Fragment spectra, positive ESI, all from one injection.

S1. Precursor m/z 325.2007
300.1867=21 293.1750=71 269.1376=151 [C14H21O5+ (loss of C4H8)] 265.1798=54 251.1283=53 237.1113=1000 [C13H17O4+ (loss of C5H12O)] 209.1164=469 [C12H17O3+ (loss of C6H12O2)] 61.9181=20
Assignment: C18H29O5+; most likely C18H28O5 as [M+H]+. No structure assigned. (p = 0.81). Retention 0.3 min.

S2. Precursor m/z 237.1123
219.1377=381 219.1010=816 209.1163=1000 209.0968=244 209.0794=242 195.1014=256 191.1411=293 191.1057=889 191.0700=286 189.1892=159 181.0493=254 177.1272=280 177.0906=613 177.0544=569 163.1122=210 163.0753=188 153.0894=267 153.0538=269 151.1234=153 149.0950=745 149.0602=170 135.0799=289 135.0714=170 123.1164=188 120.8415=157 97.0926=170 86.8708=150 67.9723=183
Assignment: Formula candidates: C13H17O4+ (score 0.92, explains 52%). The first would be C13H16O4 as [M+H]+. Assuming C13H17O4+: assigned ions: 219.1010 C13H15O3+, 209.1163 C12H17O3+, 209.0794 C11H13O4+, 195.1014 C11H15O3+, 191.1057 C12H15O2+, 191.0700 C11H11O3+, 181.0493 C9H9O4+, 177.0906 C11H13O2+, 177.0544 C10H9O3+, 163.0753 C10H11O2+, 153.0894 C9H13O2+, 153.0538 C8H9O3+, 149.0950 C10H13O+, 135.0799 C9H11O+, 123.1164 C9H15+. Mass differences fit H2O to 219.1010, CO to 209.1163, CH2O2 to 191.1057, C2H4O2 to 177.0906. Retention 0.4 min.

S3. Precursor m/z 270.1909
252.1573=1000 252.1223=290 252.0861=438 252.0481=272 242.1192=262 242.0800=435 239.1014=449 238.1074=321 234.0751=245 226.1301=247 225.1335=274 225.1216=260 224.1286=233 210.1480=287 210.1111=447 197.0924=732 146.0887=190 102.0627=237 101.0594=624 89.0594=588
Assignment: No confident match or formula. Retention 0.7 min.

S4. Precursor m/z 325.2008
308.0763=24 307.1294=153 307.0979=153 297.1111=23 293.1737=66 [C17H25O4+ (loss of CH4O)] 289.1179=27 289.0825=57 283.0934=22 281.1132=64 280.0802=24 279.1324=44 279.0972=86 269.1374=150 [C14H21O5+ (loss of C4H8)] 265.1774=48 265.0832=36 263.1032=38 261.0876=31 251.1292=29 251.1042=23 237.1113=1000 [C13H17O4+ (loss of C5H12O)] 237.0666=28 209.1165=447 [C12H17O3+ (loss of C6H12O2)] 181.0495=30 111.0442=31
Assignment: Ion formula probably C18H29O5+. This spectrum alone may not be enough to confirm it. (p = 0.54). Retention 1.0 min.

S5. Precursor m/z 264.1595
264.1583=1000 [C15H22NO3+ precursor] 246.1103=9 246.0728=7 236.0914=5 218.0812=5 190.0707=21 144.0650=100 [C6H10NO3+ (loss of C9H12)]
Assignment: The ion is C15H22NO3+. This scan alone may not settle the call. (p = 0.93). Retention 1.1 min.

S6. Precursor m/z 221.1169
221.1175=1000 [C13H17O3+ precursor] 215.0491=13 204.0659=14 203.1049=96 [C13H15O2+ (loss of H2O)] 203.0825=45 203.0698=12 203.0449=17 193.1212=47 [C12H17O2+ (loss of CO)] 193.0988=23 193.0849=12 179.1060=407 [C11H15O2+ (loss of C2H2O)] 179.0698=15 175.1111=49 [C12H15O+ (loss of CH2O2)] 175.0870=35 175.0745=26 [C11H11O2+ (loss of C2H6O)] 165.0540=544 [C9H9O3+ (loss of C4H8)] 163.0754=11 161.0950=52 [C11H13O+ (loss of C2H4O2)] 161.0599=24 151.0757=13 147.0805=23 [C10H11O+ (loss of C3H6O2)] 137.0592=44 [C8H9O2+ (loss of C5H8O)] 135.0803=13 133.1013=19 133.0643=14 126.0435=18 119.0853=14 57.0701=15
Assignment: C13H17O3+; most likely C13H16O3 as [M+H]+. No structure assigned. (p = 0.79). Retention 1.6 min.

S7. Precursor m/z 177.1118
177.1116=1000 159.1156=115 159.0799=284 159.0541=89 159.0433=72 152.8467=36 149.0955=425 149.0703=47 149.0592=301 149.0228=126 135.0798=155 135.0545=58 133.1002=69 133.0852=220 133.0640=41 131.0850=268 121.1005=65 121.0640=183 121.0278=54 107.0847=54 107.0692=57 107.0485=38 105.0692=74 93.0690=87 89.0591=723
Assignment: The ion is C8H17O4+. Retention 2.7 min.

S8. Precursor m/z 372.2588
328.2034=51 327.2000=341 [C14H31O8+ (loss of C2H7N)] 283.1740=56 [C12H27O7+ (loss of C4H11NO)] 279.1423=35 239.1480=59 [C10H23O6+ (loss of C6H15NO2)] 235.1161=29 221.1372=26 207.1223=26 195.1217=29 191.0906=41 [C8H15O5+ (loss of C8H23NO3)] 178.1147=23 177.1114=266 [C8H17O4+ (loss of C8H21NO4)] 163.0957=33 151.0959=28 147.0646=83 [C6H11O4+] 134.0886=60 133.0853=1000 131.0699=27 107.0697=52 [C4H11O3+] 103.0747=37 103.0384=328 [C4H7O3+] 90.0623=33 89.0591=705 [C4H9O2+] 87.0435=41 [C4H7O2+]
Assignment: C16H38NO8+; most likely C16H34O8 as [M+NH4]+. No structure assigned. (p = 0.83). Retention 3.0 min.
Possible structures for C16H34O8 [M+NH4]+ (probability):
- CCOCCOCCOCCOCCOCCOCCOCCO (0.13)
- other (0.87)

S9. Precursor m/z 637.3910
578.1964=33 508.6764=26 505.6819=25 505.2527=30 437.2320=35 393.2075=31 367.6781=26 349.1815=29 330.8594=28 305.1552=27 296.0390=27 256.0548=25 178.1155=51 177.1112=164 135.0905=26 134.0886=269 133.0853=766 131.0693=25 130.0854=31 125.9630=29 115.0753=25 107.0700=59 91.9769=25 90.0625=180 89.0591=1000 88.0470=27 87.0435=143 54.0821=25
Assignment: Tentatively HO-PEG14-OH, OCCOCCOCCOCCOCCOCCOCCOCCOCCOCCOCCOCCOCCOCCO (C28H58O15, [M+H]+). The selected precursor is its M+2 isotope peak. (p = 0.69). Retention 4.3 min.

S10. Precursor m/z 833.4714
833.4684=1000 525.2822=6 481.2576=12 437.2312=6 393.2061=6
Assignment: Ion formula probably C36H74NaO19+. Another ion of the same compound would help confirm this. Retention 4.8 min.

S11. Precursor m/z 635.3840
481.2594=28 437.2331=55 435.2156=32 393.2092=65 349.1820=28 177.1116=94 [C8H17O4+] 133.0853=761 131.0701=52 [C6H11O3+] 130.0860=30 117.0908=26 107.0699=62 [C4H11O3+] 90.0628=21 89.0591=1000 [C4H9O2+] 87.0435=185 [C4H7O2+] 73.0648=22
Assignment: Likely HO-PEG14-OH, OCCOCCOCCOCCOCCOCCOCCOCCOCCOCCOCCOCCOCCOCCO or a close isomer (C28H58O15, [M+H]+). Class: Organooxygen compounds. (p = 0.81). Retention 5.4 min.
Possible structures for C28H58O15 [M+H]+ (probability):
- HO-PEG14-OH, OCCOCCOCCOCCOCCOCCOCCOCCOCCOCCOCCOCCOCCOCCO (0.41)
- other (0.59)

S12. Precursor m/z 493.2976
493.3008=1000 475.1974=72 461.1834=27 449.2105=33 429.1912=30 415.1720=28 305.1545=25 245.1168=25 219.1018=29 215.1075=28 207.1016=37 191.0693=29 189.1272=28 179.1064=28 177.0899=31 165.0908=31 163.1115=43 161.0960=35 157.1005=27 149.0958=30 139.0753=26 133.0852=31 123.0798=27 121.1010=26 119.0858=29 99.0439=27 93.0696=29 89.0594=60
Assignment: Low-mass fragments fit 157.1005 C12H13+, 149.0958 C10H13O+, 123.0798 C8H11O+, 121.1010 C9H13+, 99.0439 C5H7O2+, 93.0696 C7H9+, 89.0594 C4H9O2+. Possible markers: 89.0594 (polyethylene glycol unit). Retention 5.5 min.

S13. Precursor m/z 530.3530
512.1860=22 231.1587=26 187.1321=1000 [C10H19O3+] 184.0728=21 177.1115=79 [C8H17O4+] 169.1216=153 [C10H17O2+] 159.1012=29 147.1011=44 [C7H15O3+] 143.1055=41 [C8H15O2+] 133.0853=288 125.0955=26 117.0538=36 115.0748=546 [C6H11O2+] 107.0698=28 103.0746=41 [C5H11O2+] 89.0591=330 [C4H9O2+] 87.0432=43 [C4H7O2+] 59.0491=21
Assignment: C24H52NO11+; most likely C24H48O11 as [M+NH4]+. No structure assigned. Class: Fatty Acyls. This scan alone may not settle the call. (p = 0.93). Retention 5.6 min.
Possible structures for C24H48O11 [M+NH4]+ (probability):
- O=C(CCCCCCCO)OCCOCCOCCOCCOCCOCCOCCOCCO (in silico) (0.18)
- other (0.82)

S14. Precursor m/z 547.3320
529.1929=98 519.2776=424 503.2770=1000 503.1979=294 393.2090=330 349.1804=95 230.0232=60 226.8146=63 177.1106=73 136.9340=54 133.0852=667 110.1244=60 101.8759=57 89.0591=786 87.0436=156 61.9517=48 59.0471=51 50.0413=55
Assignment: Ion formula probably C24H51O13+. Retention 5.6 min.

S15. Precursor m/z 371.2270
371.2318=30 325.1785=20 177.1114=149 [C8H17O4+ (loss of C8H18O5)] 151.0958=21 133.0853=888 130.0857=22 107.0696=69 [C4H11O3+] 89.0591=1000 [C4H9O2+] 87.0435=44 [C4H7O2+]
Assignment: Tentatively Octaethylene glycol, OCCOCCOCCOCCOCCOCCOCCOCCO (C16H34O9, [M+H]+). Class: Organooxygen compounds. (p = 0.57). Retention 5.7 min.
Possible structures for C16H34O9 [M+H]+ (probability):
- Octaethylene glycol, OCCOCCOCCOCCOCCOCCOCCOCCO (0.57)
- other (0.43)

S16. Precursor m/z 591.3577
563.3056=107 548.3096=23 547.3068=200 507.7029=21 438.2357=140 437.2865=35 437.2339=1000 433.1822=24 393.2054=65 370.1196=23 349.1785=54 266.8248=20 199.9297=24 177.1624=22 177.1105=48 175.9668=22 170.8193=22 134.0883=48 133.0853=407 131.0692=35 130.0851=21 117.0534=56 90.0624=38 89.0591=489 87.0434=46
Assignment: Ion formula probably C26H55O14+. Retention 5.7 min.

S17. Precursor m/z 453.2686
358.2042=44 339.7654=45 303.1763=89 295.8716=50 276.1188=42 267.3297=42 259.1519=125 [C13H23O5+ (loss of C8H18O5)] 249.1252=46 [C18H17O+] 215.1267=1000 [C11H19O4+] 163.8225=48 131.9389=48 92.0744=39 76.0147=43 73.9015=39
Assignment: C21H41O10+; most likely C21H40O10 as [M+H]+. No structure assigned. This scan alone may not settle the call. (p = 0.80). Retention 5.7 min.

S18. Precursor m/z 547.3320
461.2346=62 184.0726=53 177.1116=108 [C8H17O4+] 145.0490=82 [C6H9O4+] 134.0883=22 133.0853=764 131.0695=38 130.0853=29 127.0379=29 117.0899=22 107.0697=52 [C4H11O3+] 90.0623=29 89.0591=1000 [C4H9O2+] 87.0435=120 [C4H7O2+] 73.0642=21
Assignment: [M+H]+ of C24H50O13, probably dodecaethylene glycol, OCCOCCOCCOCCOCCOCCOCCOCCOCCOCCOCCOCCO. Class: Organooxygen compounds. (p = 0.83). Retention 6.1 min.
Possible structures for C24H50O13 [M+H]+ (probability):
- dodecaethylene glycol, OCCOCCOCCOCCOCCOCCOCCOCCOCCOCCOCCOCCO (0.83)
- other (0.17)

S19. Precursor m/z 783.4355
783.4321=1000 [C35H68NaO17+ precursor] 481.2614=7 [C22H41O11+] 437.2331=11 [C18H38NaO10+] 393.2083=12 [C16H34NaO9+] 349.1837=8 [C16H29O8+]
Assignment: C35H68NaO17+; most likely C35H68O17 as [M+Na]+. No structure assigned. Another ion of the same compound would help confirm this. (p = 0.86). Retention 6.3 min.

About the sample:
Source given for the study: environmental samples
Instrument: LTQ Orbitrap Elite
Run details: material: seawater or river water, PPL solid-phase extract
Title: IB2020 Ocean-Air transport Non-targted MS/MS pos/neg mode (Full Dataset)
